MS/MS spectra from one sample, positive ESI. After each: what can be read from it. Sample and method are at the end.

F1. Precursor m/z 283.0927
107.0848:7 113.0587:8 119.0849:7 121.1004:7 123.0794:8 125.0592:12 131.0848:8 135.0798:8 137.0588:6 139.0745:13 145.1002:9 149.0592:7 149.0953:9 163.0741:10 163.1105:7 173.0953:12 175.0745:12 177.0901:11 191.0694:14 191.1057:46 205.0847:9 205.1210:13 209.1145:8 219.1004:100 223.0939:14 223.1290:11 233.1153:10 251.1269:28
Ion formula C12H20KO5+; adduct and structure open. Another ion of the same compound would help confirm this. Observed at 6.6 min.

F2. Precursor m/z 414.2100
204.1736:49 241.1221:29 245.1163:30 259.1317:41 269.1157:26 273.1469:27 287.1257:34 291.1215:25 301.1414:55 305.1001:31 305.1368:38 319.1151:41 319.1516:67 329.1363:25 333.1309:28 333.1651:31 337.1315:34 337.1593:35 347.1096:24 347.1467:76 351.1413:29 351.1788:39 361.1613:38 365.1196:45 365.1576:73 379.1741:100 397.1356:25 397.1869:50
Ion formula C20H32NO8+; adduct and structure open. Confidence 1.00. Observed at 6.7 min.
Annotated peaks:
  365.1576: C19H25O7+ loss of CH7NO
  351.1788: C19H27O6+ loss of CH5NO2
  351.1413: C18H23O7+ loss of C2H9NO
  347.1467: C19H23O6+ loss of CH9NO2
  333.1309: C18H21O6+ loss of C2H11NO2
  329.1363: C19H21O5+ loss of CH11NO3
  319.1516: C18H23O5+ loss of C2H9NO3
  319.1151: C17H19O6+ loss of C3H13NO2
  305.1368: C17H21O5+
  301.1414: C18H21O4+
  287.1257: C17H19O4+
  273.1469: C17H21O3+
  269.1157: C17H17O3+
  204.1736: C14H22N+

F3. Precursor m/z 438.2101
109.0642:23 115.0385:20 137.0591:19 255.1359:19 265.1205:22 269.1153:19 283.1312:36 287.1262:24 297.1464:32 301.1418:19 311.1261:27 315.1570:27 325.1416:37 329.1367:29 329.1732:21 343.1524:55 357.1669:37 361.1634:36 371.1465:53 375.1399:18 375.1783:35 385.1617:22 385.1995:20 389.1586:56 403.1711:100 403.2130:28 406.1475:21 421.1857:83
Ion C22H32NO8+, likely [M+NH4]+ of C22H28O8; structure open. Class: Prenol lipids. Confidence 0.95. Observed at 6.7 min.
Annotated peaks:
  385.1617: C22H25O6+ loss of 2 H2O + NH3
  375.1783: C21H27O6+ loss of CH5NO2
  371.1465: C21H23O6+ loss of CH9NO2
  361.1634: C20H25O6+ loss of C2H7NO2
  357.1669: C21H25O5+ loss of CH7NO3
  343.1524: C20H23O5+ loss of C2H9NO3
  329.1732: C20H25O4+
  329.1367: C19H21O5+
  325.1416: C20H21O4+
  315.1570: C19H23O4+
  311.1261: C19H19O4+
  301.1418: C18H21O4+
  297.1464: C19H21O3+
  287.1262: C17H19O4+
  255.1359: C17H19O2+
  137.0591: C8H9O2+
  115.0385: C5H7O3+
  109.0642: C7H9O+

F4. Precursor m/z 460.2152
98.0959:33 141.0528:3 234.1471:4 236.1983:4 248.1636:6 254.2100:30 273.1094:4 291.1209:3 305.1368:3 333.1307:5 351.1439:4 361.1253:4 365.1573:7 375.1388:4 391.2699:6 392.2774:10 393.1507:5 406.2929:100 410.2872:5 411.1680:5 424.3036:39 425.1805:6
Tentative composition C21H34NO10+. This scan alone may not settle the call. Observed at 6.7 min.

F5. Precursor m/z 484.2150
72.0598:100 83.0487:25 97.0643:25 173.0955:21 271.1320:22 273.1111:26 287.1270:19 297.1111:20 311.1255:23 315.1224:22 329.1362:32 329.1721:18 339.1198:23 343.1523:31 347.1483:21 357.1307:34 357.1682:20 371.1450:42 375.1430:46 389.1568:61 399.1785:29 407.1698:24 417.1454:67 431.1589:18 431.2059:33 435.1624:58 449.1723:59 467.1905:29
Ion C23H34NO10+, likely [M+NH4]+ of C23H30O10; structure open. Observed at 6.7 min.

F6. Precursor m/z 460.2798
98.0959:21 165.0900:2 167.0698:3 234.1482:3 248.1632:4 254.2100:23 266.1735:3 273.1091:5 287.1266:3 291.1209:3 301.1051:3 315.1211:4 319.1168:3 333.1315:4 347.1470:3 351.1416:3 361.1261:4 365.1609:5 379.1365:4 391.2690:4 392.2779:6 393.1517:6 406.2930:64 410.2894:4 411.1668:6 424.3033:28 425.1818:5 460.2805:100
Losses from the precursor: HCl to 424.3033. Low-mass fragments fit 98.0959 C6H12N+. Formula: undetermined. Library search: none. Observed at 6.7 min.

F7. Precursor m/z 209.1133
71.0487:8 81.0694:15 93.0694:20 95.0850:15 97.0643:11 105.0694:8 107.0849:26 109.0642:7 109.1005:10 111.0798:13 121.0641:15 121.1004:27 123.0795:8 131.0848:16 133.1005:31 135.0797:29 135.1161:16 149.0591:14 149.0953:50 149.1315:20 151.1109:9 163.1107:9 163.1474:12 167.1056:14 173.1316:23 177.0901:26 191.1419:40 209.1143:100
Ion C10H18NaO3+, likely [M+Na]+ of C10H18O3; structure open. Confidence 0.75. Observed at 6.8 min.
Annotated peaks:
  209.1143: precursor
  167.1056: C10H15O2+ loss of H3NaO
  151.1109: C10H15O+ loss of H3NaO2
  149.0953: C10H13O+ loss of H5NaO2
  135.1161: C10H15+ loss of H3NaO3
  135.0797: C9H11O+ loss of CH7NaO2
  133.1005: C10H13+ loss of H5NaO3
  131.0848: C10H11+ loss of H7NaO3
  123.0795: C8H11O+ loss of C2H7NaO2
  121.1004: C9H13+ loss of CH5NaO3
  121.0641: C8H9O+ loss of C2H9NaO2
  111.0798: C7H11O+ loss of C3H7NaO2
  109.1005: C8H13+
  109.0642: C7H9O+
  107.0849: C8H11+
  105.0694: C8H9+
  97.0643: C6H9O+
  95.0850: C7H11+
  93.0694: C7H9+
  81.0694: C6H9+
  71.0487: C4H7O+

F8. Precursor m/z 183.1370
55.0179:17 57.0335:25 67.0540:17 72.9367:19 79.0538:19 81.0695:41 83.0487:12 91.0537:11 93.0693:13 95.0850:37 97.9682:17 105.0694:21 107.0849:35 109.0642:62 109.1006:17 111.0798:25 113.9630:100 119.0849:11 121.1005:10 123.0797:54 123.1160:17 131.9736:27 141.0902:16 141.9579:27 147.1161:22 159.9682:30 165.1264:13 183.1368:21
Ion C11H19O2+, likely [M+H]+ of C11H18O2; structure open. Confidence 0.74. Observed at 6.8 min.
Annotated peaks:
  183.1368: precursor
  165.1264: C11H17O+ loss of H2O
  147.1161: C11H15+ loss of 2 H2O
  141.0902: C8H13O2+ loss of C3H6
  123.1160: C9H15+ loss of C2H4O2
  123.0797: C8H11O+ loss of C3H8O
  121.1005: C9H13+ loss of C2H6O2
  119.0849: C9H11+ loss of C2H8O2
  111.0798: C7H11O+ loss of C4H8O
  109.1006: C8H13+ loss of C3H6O2
  109.0642: C7H9O+ loss of C4H10O
  107.0849: C8H11+ loss of C3H8O2
  105.0694: C8H9+ loss of C3H10O2
  95.0850: C7H11+ loss of C4H8O2
  93.0693: C7H9+ loss of C4H10O2
  91.0537: C7H7+ loss of C4H12O2
  83.0487: C5H7O+
  81.0695: C6H9+
  79.0538: C6H7+
  67.0540: C5H7+
  57.0335: C3H5O+
  55.0179: C3H3O+

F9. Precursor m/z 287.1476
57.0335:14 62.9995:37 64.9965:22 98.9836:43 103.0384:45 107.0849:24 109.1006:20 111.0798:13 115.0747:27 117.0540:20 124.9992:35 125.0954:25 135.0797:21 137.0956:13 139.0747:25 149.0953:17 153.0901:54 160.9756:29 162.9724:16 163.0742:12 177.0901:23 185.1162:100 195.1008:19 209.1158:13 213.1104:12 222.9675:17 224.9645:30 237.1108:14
Ion C14H23O6+, likely [M+H]+ of C14H22O6; structure open. Confidence 0.86. Observed at 6.8 min.
Annotated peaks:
  237.1108: C13H17O4+ loss of CH6O2
  213.1104: C11H17O4+ loss of C3H6O2
  209.1158: C12H17O3+ loss of C2H6O3
  195.1008: C11H15O3+ loss of C3H8O3
  185.1162: C10H17O3+
  177.0901: C11H13O2+
  153.0901: C9H13O2+
  149.0953: C10H13O+
  139.0747: C8H11O2+
  137.0956: C9H13O+
  135.0797: C9H11O+
  125.0954: C8H13O+
  117.0540: C5H9O3+
  115.0747: C6H11O2+
  111.0798: C7H11O+
  109.1006: C8H13+
  107.0849: C8H11+
  103.0384: C4H7O3+
  57.0335: C3H5O+

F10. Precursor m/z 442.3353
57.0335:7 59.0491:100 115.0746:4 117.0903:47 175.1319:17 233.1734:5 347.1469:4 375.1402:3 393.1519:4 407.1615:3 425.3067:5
Likely PPG (7), CC(O)COC(C)COC(C)COC(C)COC(C)COC(C)COC(C)CO (C21H44O8, [M+NH4]+). Class: Organooxygen compounds. Confidence 0.83. Observed at 6.8 min.
Annotated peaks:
  233.1734: C12H25O4+
  175.1319: C9H19O3+
  117.0903: C6H13O2+
  115.0746: C6H11O2+
  59.0491: C3H7O+
  57.0335: C3H5O+
Candidates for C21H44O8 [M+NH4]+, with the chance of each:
  PPG (7), CC(O)COC(C)COC(C)COC(C)COC(C)COC(C)COC(C)CO (0.83)
  CC(O)COCC(C)OCC(C)OCC(C)OCC(C)OCC(C)OCC(C)O (0.03)
  something else (0.14)

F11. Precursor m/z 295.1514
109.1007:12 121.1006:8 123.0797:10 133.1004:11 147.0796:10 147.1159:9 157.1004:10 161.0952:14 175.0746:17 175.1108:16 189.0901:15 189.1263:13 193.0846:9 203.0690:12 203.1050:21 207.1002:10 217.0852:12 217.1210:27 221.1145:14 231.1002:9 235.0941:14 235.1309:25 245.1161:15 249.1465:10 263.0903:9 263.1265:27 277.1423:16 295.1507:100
Ion C16H23O5+, likely [M+H]+ of C16H22O5; structure open. Confidence 0.84. Observed at 6.9 min.
Annotated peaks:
  295.1507: precursor
  277.1423: C16H21O4+ loss of H2O
  263.1265: C15H19O4+ loss of CH4O
  249.1465: C15H21O3+ loss of CH2O2
  245.1161: C15H17O3+ loss of CH6O2
  235.1309: C14H19O3+ loss of C2H4O2
  231.1002: C14H15O3+ loss of C2H8O2
  217.1210: C14H17O2+ loss of C2H6O3
  217.0852: C13H13O3+ loss of C3H10O2
  207.1002: C12H15O3+ loss of C4H8O2
  203.1050: C13H15O2+ loss of C3H8O3
  193.0846: C11H13O3+
  189.1263: C13H17O+
  189.0901: C12H13O2+
  175.1108: C12H15O+
  175.0746: C11H11O2+
  161.0952: C11H13O+
  157.1004: C12H13+
  147.1159: C11H15+
  147.0796: C10H11O+
  133.1004: C10H13+
  123.0797: C8H11O+
  121.1006: C9H13+
  109.1007: C8H13+

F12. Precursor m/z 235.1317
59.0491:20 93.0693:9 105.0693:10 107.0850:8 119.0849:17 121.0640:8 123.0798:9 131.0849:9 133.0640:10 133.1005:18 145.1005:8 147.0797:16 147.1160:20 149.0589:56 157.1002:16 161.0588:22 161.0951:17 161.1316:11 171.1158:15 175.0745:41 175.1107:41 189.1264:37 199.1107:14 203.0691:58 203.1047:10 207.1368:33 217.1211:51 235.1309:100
Ion formula C14H19O3+; adduct and structure open. Confidence 1.00. Observed at 6.9 min.
Annotated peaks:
  235.1309: precursor
  217.1211: C14H17O2+ loss of H2O
  207.1368: C13H19O2+ loss of CO
  203.1047: C13H15O2+ loss of CH4O
  199.1107: C14H15O+ loss of 2 H2O
  189.1264: C13H17O+ loss of CH2O2
  175.1107: C12H15O+ loss of C2H4O2
  175.0745: C11H11O2+ loss of C3H8O
  171.1158: C13H15+ loss of CH2O2 + H2O
  161.1316: C12H17+ loss of C2H2O3
  161.0951: C11H13O+ loss of C3H6O2
  161.0588: C10H9O2+ loss of C4H10O
  157.1002: C12H13+ loss of C2H6O3
  149.0589: C9H9O2+ loss of C5H10O
  147.1160: C11H15+ loss of C3H4O3
  147.0797: C10H11O+ loss of C4H8O2
  145.1005: C11H13+ loss of C3H6O3
  133.1005: C10H13+
  133.0640: C9H9O+
  131.0849: C10H11+
  123.0798: C8H11O+
  121.0640: C8H9O+
  119.0849: C9H11+
  107.0850: C8H11+
  105.0693: C8H9+
  93.0693: C7H9+
  59.0491: C3H7O+

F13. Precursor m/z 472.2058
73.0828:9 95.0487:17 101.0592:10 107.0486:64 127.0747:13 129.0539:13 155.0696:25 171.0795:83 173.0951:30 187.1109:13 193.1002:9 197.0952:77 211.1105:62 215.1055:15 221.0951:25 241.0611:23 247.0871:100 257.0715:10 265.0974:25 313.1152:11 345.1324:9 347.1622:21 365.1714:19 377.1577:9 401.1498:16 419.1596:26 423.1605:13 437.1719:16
Tentative composition C23H35ClNO7+. Confidence 0.65. Observed at 6.9 min.
Annotated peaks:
  419.1596: C23H28ClO5+ loss of 2 H2O + NH3
  401.1498: C23H26ClO4+ loss of H9NO3
  365.1714: C17H30ClO6+
  347.1622: C20H26ClNO2+•
  265.0974: C15H18ClO2+
  257.0715: C16H14ClO+
  247.0871: C15H16ClO+
  241.0611: C12H14ClO3+
  221.0951: C16H13O+
  215.1055: C14H15O2+
  211.1105: C15H15O+
  197.0952: C14H13O+
  193.1002: C15H13+
  187.1109: C13H15O+
  173.0951: C12H13O+
  171.0795: C12H11O+
  155.0696: C8H11O3+
  129.0539: C6H9O3+
  127.0747: C7H11O2+
  107.0486: C7H7O+
  101.0592: C5H9O2+
  95.0487: C6H7O+

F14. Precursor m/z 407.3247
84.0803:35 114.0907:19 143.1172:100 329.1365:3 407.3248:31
Tentative composition C24H43N2O3+. Confidence 0.82. Observed at 6.9 min.
Annotated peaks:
  407.3248: precursor
  143.1172: C7H15N2O+
  114.0907: C6H12NO+
  84.0803: C5H10N+

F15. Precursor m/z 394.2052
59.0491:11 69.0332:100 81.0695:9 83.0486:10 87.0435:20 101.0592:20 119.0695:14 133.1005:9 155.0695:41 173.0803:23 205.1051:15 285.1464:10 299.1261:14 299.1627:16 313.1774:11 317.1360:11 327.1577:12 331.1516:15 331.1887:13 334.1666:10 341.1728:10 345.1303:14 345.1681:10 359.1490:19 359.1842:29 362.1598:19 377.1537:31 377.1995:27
Tentative composition C17H32NO9+. Observed at 7.0 min.

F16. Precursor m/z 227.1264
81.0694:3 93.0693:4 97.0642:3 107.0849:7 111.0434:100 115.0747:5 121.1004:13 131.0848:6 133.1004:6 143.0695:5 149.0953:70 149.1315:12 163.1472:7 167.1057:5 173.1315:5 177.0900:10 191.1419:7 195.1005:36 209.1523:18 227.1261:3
Ion C12H19O4+, likely [M+H]+ of C12H18O4; structure open. Confidence 0.89. Observed at 7.0 min.
Annotated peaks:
  227.1261: precursor
  195.1005: C11H15O3+ loss of CH4O
  177.0900: C11H13O2+ loss of CH6O2
  167.1057: C10H15O2+ loss of C2H4O2
  149.1315: C11H17+ loss of CH2O4
  149.0953: C10H13O+ loss of C2H6O3
  143.0695: C7H11O3+ loss of C5H8O
  133.1004: C10H13+ loss of C2H6O4
  131.0848: C10H11+ loss of C2H8O4
  121.1004: C9H13+
  115.0747: C6H11O2+
  111.0434: C6H7O2+
  107.0849: C8H11+
  93.0693: C7H9+

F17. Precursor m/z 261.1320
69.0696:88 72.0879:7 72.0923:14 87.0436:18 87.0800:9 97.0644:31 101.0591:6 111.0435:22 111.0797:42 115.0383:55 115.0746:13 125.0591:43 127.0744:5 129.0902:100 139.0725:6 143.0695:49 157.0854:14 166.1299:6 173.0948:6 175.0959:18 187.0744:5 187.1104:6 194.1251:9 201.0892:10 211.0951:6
Ion C12H21O6+, likely [M+H]+ of C12H20O6; structure open. Confidence 0.84. Observed at 7.0 min.
Annotated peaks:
  211.0951: C11H15O4+ loss of CH6O2
  175.0959: C8H15O4+ loss of C4H6O2
  157.0854: C8H13O3+
  143.0695: C7H11O3+
  129.0902: C7H13O2+
  127.0744: C7H11O2+
  125.0591: C7H9O2+
  115.0746: C6H11O2+
  115.0383: C5H7O3+
  111.0797: C7H11O+
  111.0435: C6H7O2+
  101.0591: C5H9O2+
  97.0644: C6H9O+
  87.0800: C5H11O+
  87.0436: C4H7O2+
  69.0696: C5H9+

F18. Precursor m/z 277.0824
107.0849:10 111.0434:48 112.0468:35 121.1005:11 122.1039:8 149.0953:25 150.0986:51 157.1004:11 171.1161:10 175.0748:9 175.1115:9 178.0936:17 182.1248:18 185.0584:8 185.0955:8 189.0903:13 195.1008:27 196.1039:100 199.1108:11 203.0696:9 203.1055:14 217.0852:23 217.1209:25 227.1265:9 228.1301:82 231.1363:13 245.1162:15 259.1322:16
Tentative composition C13H18KO4+. Another ion of the same compound would help confirm this. Much of the strong signal is not assigned to this ion. Observed at 7.0 min.

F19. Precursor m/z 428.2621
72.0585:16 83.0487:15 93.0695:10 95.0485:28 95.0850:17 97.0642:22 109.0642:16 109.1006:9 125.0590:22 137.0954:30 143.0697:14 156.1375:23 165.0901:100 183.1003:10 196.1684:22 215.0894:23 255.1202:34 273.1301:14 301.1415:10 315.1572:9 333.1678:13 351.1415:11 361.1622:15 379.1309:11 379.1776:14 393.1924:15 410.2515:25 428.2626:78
Tentative composition C22H38NO7+. Confidence 0.76. Observed at 7.1 min.
Annotated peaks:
  428.2626: precursor
  410.2515: C22H36NO6+ loss of H2O
  333.1678: C19H25O5+ loss of C3H13NO2
  315.1572: C19H23O4+
  215.0894: C10H15O5+
  196.1684: C12H22NO+
  183.1003: C10H15O3+
  165.0901: C10H13O2+
  156.1375: C9H18NO+
  143.0697: C7H11O3+
  137.0954: C9H13O+
  125.0590: C7H9O2+
  109.1006: C8H13+
  109.0642: C7H9O+
  97.0642: C6H9O+
  95.0850: C7H11+
  95.0485: C6H7O+
  93.0695: C7H9+
  83.0487: C5H7O+

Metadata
Source given for the study: environmental samples
Study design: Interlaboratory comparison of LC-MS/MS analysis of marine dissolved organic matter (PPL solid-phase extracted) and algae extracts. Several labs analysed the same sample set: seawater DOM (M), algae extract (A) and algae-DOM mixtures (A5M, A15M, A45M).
Material: algae extract 15% in marine DOM
Extract: PPL solid-phase extraction
Method: laboratory 30
Data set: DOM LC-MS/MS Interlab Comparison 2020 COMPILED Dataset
